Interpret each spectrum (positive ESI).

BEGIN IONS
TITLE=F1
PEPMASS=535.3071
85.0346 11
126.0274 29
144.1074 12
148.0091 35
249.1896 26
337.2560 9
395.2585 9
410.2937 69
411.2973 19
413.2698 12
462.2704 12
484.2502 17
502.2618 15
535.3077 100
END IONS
Tentative composition C25H47N2O8S+. (p = 0.64). Retention time: 4.6 min.
Peak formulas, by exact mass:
- 535.3077 = C25H47N2O8S+ (precursor)
- 249.1896 = C13H29O2S+
Possible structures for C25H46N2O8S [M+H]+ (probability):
- C[N+](C)(C)CC(CC(=O)[O-])OC(=O)CCCCCCCC=CCCCCCC(=O)NCCS(=O)(=O)O (in silico), p=22%
- not listed, p=78%

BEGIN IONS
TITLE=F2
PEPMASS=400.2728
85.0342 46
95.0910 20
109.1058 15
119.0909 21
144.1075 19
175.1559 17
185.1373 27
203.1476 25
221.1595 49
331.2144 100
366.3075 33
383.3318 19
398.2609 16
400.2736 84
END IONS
Ion formula C21H38NO6+; adduct and structure open. Some main peaks are unassigned, so the spectrum may be mixed. Retention time: 4.7 min.

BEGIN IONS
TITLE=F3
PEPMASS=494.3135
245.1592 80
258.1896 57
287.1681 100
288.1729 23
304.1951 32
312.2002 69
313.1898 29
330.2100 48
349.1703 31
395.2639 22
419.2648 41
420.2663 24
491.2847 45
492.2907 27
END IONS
Tentative composition C27H44NO7+. The call may need more than this one scan. Retention time: 4.7 min.

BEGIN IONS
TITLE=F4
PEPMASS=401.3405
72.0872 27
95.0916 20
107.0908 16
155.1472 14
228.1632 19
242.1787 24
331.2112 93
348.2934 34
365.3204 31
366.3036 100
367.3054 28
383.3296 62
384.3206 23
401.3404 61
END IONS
Ion C22H45N2O4+, likely [M+H]+ of C22H44N2O4; structure open. Retention time: 4.7 min.

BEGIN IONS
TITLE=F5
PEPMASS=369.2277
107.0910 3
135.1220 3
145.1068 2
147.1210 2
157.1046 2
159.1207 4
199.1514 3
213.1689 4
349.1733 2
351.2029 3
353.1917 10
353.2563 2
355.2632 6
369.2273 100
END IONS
Ion formula C18H34NaO6+; adduct and structure open. Another ion of the same compound would help confirm this. Retention time: 4.8 min.

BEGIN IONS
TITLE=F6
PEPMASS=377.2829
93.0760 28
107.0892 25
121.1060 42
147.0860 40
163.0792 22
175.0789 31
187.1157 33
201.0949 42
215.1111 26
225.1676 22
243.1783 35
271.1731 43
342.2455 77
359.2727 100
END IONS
Tentative composition C22H37N2O3+. This scan alone may not settle the call. Some main peaks are unassigned, so the spectrum may be mixed. Retention time: 4.8 min.

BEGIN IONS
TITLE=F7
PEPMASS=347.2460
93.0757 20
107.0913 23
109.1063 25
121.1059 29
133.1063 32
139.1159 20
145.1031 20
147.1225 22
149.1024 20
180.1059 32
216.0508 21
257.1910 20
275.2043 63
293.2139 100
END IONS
Ion C18H35O6+, likely [M+H]+ of C18H34O6; structure open. Retention time: 4.8 min.

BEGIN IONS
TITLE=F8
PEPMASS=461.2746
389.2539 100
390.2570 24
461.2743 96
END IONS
Ion C21H42NaO9+, likely [M+Na]+ of C21H42O9; structure open. (p = 0.78). Retention time: 4.8 min.
Possible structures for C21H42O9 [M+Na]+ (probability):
- CC(O)COC(C)COC(C)COC(C)COC(C)COC(C)COCCC(=O)O, p=24%
- CC(O)COC(C)COC(C)COC(C)COC(C)COC(C)COC(C)C(=O)O (in silico), p=11%
- not listed, p=65%

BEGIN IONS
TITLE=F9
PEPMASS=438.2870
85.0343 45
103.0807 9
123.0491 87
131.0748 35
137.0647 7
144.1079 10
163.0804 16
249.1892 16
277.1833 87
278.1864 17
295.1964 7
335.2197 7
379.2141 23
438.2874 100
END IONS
Tentative composition C24H40NO6+. This scan alone may not settle the call. Retention time: 4.8 min.

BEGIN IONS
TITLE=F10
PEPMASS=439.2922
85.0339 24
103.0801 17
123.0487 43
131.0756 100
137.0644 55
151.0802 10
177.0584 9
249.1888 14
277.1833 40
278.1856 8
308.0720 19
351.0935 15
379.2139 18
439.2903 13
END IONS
Tentative composition C21H43O9+. Another ion of the same compound would help confirm this. Some main peaks are unassigned, so the spectrum may be mixed. Retention time: 4.8 min.

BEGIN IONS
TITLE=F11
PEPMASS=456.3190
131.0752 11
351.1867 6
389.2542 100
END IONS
Ion C21H46NO9+, likely [M+NH4]+ of C21H42O9; structure open. This scan alone may not settle the call. (p = 0.73). Retention time: 4.8 min.
Peak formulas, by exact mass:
- 389.2542 = C20H37O7+ loss of CH9NO2

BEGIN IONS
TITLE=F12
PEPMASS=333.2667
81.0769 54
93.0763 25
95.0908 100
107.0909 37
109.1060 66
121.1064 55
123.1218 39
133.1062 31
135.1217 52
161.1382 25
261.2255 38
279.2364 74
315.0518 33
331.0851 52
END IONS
Ion C18H37O5+, likely [M+H]+ of C18H36O5; structure open. Some main peaks are unassigned, so the spectrum may be mixed. Retention time: 4.8 min.

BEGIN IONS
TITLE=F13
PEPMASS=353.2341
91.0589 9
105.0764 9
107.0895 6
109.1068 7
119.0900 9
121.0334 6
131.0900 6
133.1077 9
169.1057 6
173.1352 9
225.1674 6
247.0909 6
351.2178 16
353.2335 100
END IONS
Tentative composition C20H33O5+. Retention time: 4.9 min.

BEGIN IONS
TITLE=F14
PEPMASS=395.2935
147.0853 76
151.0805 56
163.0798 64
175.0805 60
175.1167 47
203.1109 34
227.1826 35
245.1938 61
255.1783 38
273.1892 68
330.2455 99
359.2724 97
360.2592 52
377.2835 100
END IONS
Tentative composition C22H39N2O4+. This scan alone may not settle the call. Some main peaks are unassigned, so the spectrum may be mixed. Retention time: 5.0 min.

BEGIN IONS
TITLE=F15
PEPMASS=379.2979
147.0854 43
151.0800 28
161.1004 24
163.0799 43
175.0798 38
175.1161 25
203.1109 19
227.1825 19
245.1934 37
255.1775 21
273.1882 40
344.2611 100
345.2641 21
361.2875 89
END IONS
Tentative composition C22H39N2O3+. Some main peaks are unassigned, so the spectrum may be mixed. Retention time: 5.0 min.

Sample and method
Organism: Mus musculus
Mass spectrometer: impact
Study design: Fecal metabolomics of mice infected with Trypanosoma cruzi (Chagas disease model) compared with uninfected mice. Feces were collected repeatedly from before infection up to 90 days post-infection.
Run details: time: day 10 post-infection; health: healthy; infection phase: post; method: LC-MS C18 positive ESI, maXis Impact; material: feces; extract: 50% methanol; treatment: uninfected control; latitude and longitude as deposited: 32.84 N, 117.26 W
Accession: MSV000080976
